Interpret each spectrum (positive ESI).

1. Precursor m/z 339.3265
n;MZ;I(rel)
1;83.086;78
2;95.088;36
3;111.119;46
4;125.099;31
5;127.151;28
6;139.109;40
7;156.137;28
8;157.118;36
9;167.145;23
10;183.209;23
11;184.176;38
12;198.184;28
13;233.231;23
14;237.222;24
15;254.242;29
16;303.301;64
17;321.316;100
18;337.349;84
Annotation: Best ion formula, uncertain: C22H43O2+. Retention time: 8.7 min.

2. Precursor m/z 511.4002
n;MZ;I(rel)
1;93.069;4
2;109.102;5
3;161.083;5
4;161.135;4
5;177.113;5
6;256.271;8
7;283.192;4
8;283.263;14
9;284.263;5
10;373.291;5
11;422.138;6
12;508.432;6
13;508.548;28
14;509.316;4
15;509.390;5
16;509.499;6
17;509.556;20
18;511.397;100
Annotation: Best ion formula, uncertain: C28H56NaO6+. This scan alone may not settle the call. Retention time: 8.7 min.

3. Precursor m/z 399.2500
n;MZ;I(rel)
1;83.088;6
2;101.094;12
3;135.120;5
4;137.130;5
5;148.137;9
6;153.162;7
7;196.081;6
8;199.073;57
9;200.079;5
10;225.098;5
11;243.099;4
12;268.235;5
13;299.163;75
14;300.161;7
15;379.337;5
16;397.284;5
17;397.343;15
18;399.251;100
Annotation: Best ion formula, uncertain: C18H40O7P+. This scan alone may not settle the call. Retention time: 8.8 min.

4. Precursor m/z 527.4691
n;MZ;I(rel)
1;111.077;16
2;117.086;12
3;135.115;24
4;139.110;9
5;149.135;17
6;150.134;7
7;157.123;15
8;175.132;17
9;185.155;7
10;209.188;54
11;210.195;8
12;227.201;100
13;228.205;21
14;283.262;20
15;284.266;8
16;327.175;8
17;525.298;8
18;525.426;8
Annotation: Best ion formula, uncertain: C32H63O5+. This scan alone may not settle the call. Estimated probability 0.82. Retention time: 8.8 min.
Peak formulas, by exact mass: m/z 175.132 C9H19O3+ | m/z 209.188 C14H25O+ | m/z 227.201 C14H27O2+ | m/z 283.262 C18H35O2+

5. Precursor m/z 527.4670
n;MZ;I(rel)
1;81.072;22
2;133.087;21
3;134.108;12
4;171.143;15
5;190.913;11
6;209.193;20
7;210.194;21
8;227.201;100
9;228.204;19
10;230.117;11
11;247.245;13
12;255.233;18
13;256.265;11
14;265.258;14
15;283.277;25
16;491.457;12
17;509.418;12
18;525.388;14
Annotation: Best ion formula, uncertain: C32H63O5+. Some main peaks are unassigned, so the spectrum may be mixed. Retention time: 8.8 min.

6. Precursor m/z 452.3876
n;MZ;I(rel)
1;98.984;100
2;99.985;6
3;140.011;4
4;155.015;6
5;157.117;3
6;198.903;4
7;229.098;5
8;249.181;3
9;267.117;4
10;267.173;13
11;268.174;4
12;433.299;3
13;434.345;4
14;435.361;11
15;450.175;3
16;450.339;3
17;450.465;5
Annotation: Best ion formula, uncertain: C24H55NO4P+. Another ion of the same compound would help confirm this. Estimated probability 0.67. Retention time: 8.9 min.
Peak formulas, by exact mass: m/z 98.984 H4O4P+ | m/z 267.173 C12H28O4P+ loss of C12H27N | m/z 435.361 C24H52O4P+ loss of NH3

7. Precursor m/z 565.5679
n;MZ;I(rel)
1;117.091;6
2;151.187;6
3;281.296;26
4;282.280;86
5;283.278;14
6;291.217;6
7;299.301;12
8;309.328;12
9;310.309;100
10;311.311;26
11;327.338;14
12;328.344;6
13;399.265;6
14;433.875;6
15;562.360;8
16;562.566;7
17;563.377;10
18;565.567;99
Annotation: Best ion formula, uncertain: C36H73N2O2+. Estimated probability 0.58. Retention time: 9.0 min.
Peak formulas, by exact mass: m/z 117.091 C6H13O2+ | m/z 281.296 C18H37N2+ | m/z 282.280 C18H36NO+ | m/z 310.309 C20H40NO+ | m/z 327.338 C20H43N2O+ | m/z 565.567 C36H73N2O2+ (precursor)
Candidates for C36H72N2O2 [M+H]+, with the chance of each: N-[2-(hexadecanoylamino)ethyl]octadecanamide, CCCCCCCCCCCCCCCCCC(=O)NCCNC(=O)CCCCCCCCCCCCCCC 0.19 | N-[4-(hexadecanoylamino)butyl]hexadecanamide, CCCCCCCCCCCCCCCC(=O)NCCCCNC(=O)CCCCCCCCCCCCCCC 0.10 | not listed 0.71

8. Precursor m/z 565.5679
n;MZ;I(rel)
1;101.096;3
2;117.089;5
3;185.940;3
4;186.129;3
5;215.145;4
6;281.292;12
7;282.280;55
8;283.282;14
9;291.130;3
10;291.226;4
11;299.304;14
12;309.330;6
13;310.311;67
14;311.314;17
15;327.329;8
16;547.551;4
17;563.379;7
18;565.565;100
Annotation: Best ion formula, uncertain: C36H73N2O2+. Estimated probability 0.63. Retention time: 9.0 min.
Peak formulas, by exact mass: m/z 101.096 C6H13O+ | m/z 282.280 C18H36NO+ | m/z 299.304 C18H39N2O+ | m/z 310.311 C20H40NO+ | m/z 565.565 C36H73N2O2+ (precursor)
Candidates for C36H72N2O2 [M+H]+, with the chance of each: N-[2-(hexadecanoylamino)ethyl]octadecanamide, CCCCCCCCCCCCCCCCCC(=O)NCCNC(=O)CCCCCCCCCCCCCCC 0.20 | N-[4-(hexadecanoylamino)butyl]hexadecanamide, CCCCCCCCCCCCCCCC(=O)NCCCCNC(=O)CCCCCCCCCCCCCCC 0.04 | not listed 0.76

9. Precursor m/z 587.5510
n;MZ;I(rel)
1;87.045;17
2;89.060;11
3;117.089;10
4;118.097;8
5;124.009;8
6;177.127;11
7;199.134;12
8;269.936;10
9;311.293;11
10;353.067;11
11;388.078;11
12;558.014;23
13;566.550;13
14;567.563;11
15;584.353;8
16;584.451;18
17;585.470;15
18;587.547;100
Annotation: Best ion formula, uncertain: C36H72N2NaO2+. Another ion of the same compound would help confirm this. Retention time: 9.0 min.

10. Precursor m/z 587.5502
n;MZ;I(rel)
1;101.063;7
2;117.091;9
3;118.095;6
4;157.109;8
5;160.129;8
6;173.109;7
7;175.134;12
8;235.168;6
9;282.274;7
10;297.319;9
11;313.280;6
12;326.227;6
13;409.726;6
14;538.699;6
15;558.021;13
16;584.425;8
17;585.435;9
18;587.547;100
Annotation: Best ion formula, uncertain: C36H72N2NaO2+. Another ion of the same compound would help confirm this. Retention time: 9.1 min.

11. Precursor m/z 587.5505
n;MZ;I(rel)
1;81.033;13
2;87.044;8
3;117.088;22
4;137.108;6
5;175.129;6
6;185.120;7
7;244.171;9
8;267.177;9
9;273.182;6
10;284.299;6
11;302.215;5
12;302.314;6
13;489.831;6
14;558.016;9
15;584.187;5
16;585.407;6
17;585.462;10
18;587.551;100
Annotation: Best ion formula, uncertain: C36H72N2NaO2+. Another ion of the same compound would help confirm this. Retention time: 9.1 min.

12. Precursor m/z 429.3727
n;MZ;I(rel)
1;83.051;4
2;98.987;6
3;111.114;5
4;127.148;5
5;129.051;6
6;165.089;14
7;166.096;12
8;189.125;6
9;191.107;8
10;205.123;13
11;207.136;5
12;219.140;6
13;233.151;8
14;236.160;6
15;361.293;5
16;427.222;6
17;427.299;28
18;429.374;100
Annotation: By mass alone: 127.148 C9H19+. Retention time: 9.1 min.

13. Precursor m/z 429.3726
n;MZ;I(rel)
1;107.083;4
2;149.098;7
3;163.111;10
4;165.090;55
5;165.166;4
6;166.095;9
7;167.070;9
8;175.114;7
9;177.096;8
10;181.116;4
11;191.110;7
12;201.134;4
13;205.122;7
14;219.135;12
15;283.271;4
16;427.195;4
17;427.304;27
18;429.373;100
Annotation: The ion is C29H49O2+. Retention time: 9.1 min.

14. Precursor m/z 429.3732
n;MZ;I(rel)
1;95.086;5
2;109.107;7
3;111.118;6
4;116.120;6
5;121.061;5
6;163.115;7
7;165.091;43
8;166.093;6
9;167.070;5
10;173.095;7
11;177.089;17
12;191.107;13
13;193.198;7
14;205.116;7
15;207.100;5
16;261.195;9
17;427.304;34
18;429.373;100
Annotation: Best ion formula, uncertain: C29H49O2+. Retention time: 9.2 min.

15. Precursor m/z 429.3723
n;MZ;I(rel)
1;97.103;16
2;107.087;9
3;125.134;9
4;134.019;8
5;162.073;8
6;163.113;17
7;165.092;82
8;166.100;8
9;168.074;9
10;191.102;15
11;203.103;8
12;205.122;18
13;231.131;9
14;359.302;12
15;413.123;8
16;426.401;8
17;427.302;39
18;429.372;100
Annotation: The ion is C29H49O2+. Retention time: 9.2 min.

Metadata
Sample origin: Homo sapiens
Acquired on: maXis
Study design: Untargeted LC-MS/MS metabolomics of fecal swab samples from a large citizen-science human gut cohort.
Clinical group: unhealthy (not otherwise specified)
Material: feces
Extract: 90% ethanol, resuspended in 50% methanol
Project: AmericanGut3K dataset
MassIVE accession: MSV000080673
